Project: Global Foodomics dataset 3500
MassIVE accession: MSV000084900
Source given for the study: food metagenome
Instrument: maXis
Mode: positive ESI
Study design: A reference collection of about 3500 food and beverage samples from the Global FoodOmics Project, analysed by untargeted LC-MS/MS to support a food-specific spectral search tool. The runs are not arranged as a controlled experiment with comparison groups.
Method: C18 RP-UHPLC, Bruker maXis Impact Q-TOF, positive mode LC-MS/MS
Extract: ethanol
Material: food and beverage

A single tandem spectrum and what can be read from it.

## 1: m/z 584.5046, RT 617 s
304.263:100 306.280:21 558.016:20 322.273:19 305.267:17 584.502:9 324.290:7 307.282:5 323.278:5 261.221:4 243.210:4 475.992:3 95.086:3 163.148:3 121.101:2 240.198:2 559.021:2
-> C38H66NO3+; most likely C38H65NO3 as [M+H]+. No structure assigned. A better scan would help confirm this.
Peaks:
261.221: C18H29O+
304.263: C20H34NO+
322.273: C20H36NO2+
324.290: C20H38NO2+
584.502: precursor
